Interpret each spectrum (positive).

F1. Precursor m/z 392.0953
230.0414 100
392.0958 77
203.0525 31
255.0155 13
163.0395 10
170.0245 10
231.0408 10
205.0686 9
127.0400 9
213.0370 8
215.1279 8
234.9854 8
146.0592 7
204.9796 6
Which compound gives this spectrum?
C16H19NNaO9+; most likely C16H19NO9 as [M+Na]+. No structure assigned. This scan alone may not settle the call. Estimated probability 0.90. Elutes at 0.6 min.
Peak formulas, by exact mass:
- 146.0592: C9H8NO+
- 163.0395: C9H7O3+
- 203.0525: C6H12NaO6+
- 205.0686: C6H14NaO6+
- 213.0370: C7H10NaO6+
- 230.0414: C10H9NNaO4+
- 392.0958: C16H19NNaO9+ (precursor)
Ranked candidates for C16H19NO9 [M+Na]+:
- O=C(O)CC1(OC2OC(CO)C(O)C(O)C2O)C(=O)Nc2ccccc21, p=0.13
- something else, p=0.87

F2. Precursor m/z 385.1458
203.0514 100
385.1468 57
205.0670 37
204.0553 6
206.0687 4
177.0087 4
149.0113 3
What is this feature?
Formula candidates: C16H26N4O3PS+ (100% of fragment height); C17H26ClN4O2S+ (100% of fragment height). Elutes at 1.2 min.

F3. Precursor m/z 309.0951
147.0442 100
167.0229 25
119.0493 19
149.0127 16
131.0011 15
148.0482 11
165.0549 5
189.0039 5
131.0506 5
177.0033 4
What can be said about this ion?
Tentative composition C15H17O7+. Class: Cinnamic acids and derivatives. Estimated probability 0.78. Elutes at 1.8 min.
Peak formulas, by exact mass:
- 119.0493: C8H7O+
- 147.0442: C9H7O2+
- 165.0549: C9H9O3+
- 177.0033: C5H5O7+

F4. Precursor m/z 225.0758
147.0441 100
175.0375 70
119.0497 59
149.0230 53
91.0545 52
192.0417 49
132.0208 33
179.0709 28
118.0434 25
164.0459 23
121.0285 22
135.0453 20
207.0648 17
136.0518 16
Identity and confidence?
[M+H]+ of C11H12O5; best candidate, uncertain: Sinapic acid, COc1cc(C=CC(=O)O)cc(OC)c1O. Class: Cinnamic acids and derivatives. Estimated probability 0.55. Elutes at 2.5 min.
Peak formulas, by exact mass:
- 91.0545: C7H7+
- 119.0497: C8H7O+
- 121.0285: C7H5O2+
- 136.0518: C8H8O2+•
- 147.0441: C9H7O2+ loss of C2H6O3
- 149.0230: C8H5O3+ loss of C3H8O2
- 164.0459: C9H8O3+•
- 192.0417: C10H8O4+•
- 207.0648: C11H11O4+ loss of H2O
Ranked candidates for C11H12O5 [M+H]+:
- Sinapic acid, COc1cc(C=CC(=O)O)cc(OC)c1O, p=0.55
- 3-(3-hydroxy-4,5-dimethoxyphenyl)prop-2-enoic acid, COc1cc(C=CC(=O)O)cc(O)c1OC, p=0.08
- something else, p=0.37

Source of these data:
Organism: Malus domestica
Acquired on: maXis
Strain: Fuji
Extract: ethanol-water (9:1)
Method: maXis Impact HD, C18, positive
Material: apple cider
